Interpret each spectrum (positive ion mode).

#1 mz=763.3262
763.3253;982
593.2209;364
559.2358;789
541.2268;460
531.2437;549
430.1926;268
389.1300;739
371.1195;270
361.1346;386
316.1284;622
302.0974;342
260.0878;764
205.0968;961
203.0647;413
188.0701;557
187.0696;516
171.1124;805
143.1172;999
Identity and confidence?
Ion formula probably C33H47N8O13+. Elutes at 3.8 min.
Annotated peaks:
- 763.3253: precursor
- 316.1284: C16H18N3O4+
- 205.0968: C11H13N2O2+
- 188.0701: C11H10NO2+
- 171.1124: C8H15N2O2+
- 143.1172: C7H15N2O+

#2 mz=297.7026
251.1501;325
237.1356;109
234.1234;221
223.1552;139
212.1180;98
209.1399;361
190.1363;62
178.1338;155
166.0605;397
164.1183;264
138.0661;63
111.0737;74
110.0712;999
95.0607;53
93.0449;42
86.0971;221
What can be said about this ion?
Low-mass fragments fit 95.0607 C5H7N2+, 86.0971 C5H12N+. No confident formula. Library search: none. Elutes at 3.8 min.

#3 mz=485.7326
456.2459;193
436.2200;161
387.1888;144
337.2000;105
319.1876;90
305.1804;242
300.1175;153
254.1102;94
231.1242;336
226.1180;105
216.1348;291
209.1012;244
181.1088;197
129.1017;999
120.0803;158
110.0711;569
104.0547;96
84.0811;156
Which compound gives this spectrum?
Low-mass fragments fit 120.0803 C8H10N+, 110.0711 C5H8N3+, 84.0811 C5H10N+. No confident formula. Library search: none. Elutes at 3.8 min.

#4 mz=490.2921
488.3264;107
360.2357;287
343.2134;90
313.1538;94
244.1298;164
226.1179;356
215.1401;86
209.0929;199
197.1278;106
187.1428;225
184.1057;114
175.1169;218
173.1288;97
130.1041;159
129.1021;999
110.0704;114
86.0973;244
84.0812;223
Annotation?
Low-mass fragments fit 110.0704 C5H8N3+, 86.0973 C5H12N+, 84.0812 C5H10N+. No confident formula. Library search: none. Elutes at 3.8 min.

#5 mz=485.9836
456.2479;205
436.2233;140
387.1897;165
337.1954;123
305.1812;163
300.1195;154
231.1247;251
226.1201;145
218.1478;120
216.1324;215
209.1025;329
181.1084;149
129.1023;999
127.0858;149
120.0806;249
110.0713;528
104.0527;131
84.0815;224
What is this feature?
Low-mass fragments fit 120.0806 C8H10N+, 84.0815 C5H10N+. No confident formula. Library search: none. Elutes at 3.8 min.

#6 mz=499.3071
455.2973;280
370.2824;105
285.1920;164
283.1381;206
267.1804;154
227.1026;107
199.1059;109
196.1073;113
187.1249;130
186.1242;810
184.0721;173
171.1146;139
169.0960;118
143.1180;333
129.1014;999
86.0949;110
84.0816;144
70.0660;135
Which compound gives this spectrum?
Low-mass fragments fit 84.0816 C5H10N+, 70.0660 C4H8N+. No confident formula. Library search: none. Elutes at 3.8 min.

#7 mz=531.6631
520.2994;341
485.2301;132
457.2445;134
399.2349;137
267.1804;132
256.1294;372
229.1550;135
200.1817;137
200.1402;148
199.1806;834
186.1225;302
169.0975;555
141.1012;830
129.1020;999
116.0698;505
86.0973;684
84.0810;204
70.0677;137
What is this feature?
Low-mass fragments fit 116.0698 C5H10NO2+, 86.0973 C5H12N+, 84.0810 C5H10N+. No confident formula. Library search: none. Elutes at 3.8 min.

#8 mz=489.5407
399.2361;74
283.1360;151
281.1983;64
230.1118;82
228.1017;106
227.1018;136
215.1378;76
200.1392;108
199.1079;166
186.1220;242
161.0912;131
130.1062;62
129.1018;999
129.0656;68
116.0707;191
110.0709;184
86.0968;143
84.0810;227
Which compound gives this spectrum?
Low-mass fragments fit 161.0912 C6H13N2O3+, 129.0656 C5H9N2O2+, 116.0707 C5H10NO2+, 110.0709 C5H8N3+, 86.0968 C5H12N+, 84.0810 C5H10N+. No confident formula. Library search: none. Elutes at 3.9 min.

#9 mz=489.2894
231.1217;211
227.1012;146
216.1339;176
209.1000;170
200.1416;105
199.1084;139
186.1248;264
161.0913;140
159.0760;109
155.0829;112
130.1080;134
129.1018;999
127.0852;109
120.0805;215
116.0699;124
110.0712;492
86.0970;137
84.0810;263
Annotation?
Low-mass fragments fit 161.0913 C6H13N2O3+, 159.0760 C6H11N2O3+, 120.0805 C8H10N+, 116.0699 C5H10NO2+, 110.0712 C5H8N3+, 86.0970 C5H12N+, 84.0810 C5H10N+. No confident formula. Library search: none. Elutes at 3.9 min.

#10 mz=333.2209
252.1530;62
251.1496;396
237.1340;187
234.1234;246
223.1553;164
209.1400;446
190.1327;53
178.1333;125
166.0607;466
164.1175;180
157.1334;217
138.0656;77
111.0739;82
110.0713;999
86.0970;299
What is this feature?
Low-mass fragments fit 86.0970 C5H12N+. No confident formula. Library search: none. Elutes at 3.9 min.

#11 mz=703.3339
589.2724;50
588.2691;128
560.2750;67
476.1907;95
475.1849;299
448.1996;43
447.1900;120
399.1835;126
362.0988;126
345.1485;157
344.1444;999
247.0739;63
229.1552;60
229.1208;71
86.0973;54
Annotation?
C30H51N6O11S+; most likely C30H50N6O11S as [M+H]+. No structure assigned. Elutes at 3.9 min.
Annotated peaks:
- 229.1552: C11H21N2O3+
- 86.0973: C5H12N+

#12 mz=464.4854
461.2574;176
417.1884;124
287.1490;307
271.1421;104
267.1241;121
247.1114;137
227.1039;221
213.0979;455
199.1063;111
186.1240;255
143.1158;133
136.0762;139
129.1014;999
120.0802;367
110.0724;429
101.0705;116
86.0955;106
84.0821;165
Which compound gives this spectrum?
Low-mass fragments fit 136.0762 C8H10NO+, 120.0802 C8H10N+, 101.0705 C4H9N2O+. No confident formula. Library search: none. Elutes at 4.0 min.

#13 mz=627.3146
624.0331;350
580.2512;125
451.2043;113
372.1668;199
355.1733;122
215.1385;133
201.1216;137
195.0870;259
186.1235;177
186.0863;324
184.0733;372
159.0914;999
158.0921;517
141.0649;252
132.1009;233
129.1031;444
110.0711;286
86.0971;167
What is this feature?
Low-mass fragments fit 159.0914 C10H11N2+, 158.0921 C6H12N3O2+, 129.1031 C6H13N2O+, 110.0711 C5H8N3+, 86.0971 C5H12N+. No confident formula. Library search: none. Elutes at 4.0 min.

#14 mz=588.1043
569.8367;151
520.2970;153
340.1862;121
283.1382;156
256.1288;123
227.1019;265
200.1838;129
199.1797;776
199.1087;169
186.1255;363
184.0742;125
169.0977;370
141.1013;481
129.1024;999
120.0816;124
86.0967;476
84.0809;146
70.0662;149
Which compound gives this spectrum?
Low-mass fragments fit 120.0816 C8H10N+, 86.0967 C5H12N+, 84.0809 C5H10N+. No confident formula. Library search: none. Elutes at 4.2 min.

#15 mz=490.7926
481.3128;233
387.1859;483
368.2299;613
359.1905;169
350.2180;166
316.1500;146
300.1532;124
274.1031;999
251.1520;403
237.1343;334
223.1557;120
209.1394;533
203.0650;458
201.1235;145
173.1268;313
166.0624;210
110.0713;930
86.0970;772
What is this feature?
Low-mass fragments fit 86.0970 C5H12N+. No confident formula. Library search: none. Elutes at 4.3 min.

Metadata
Source given for the study: food metagenome
Acquired on: maXis
Preparation in this study: Ethanol-water (19:1) extraction using FoodOmics protocol; sulfadimethoxine internal standard; C18 reverse-phase UHPLC; Bruker maXis Impact HD, ESI positive, MS and MS/MS.
Extract: ethanol-water (19:1)
Material: ground meat
Strain: organic, Sun Fed Ranch
Method: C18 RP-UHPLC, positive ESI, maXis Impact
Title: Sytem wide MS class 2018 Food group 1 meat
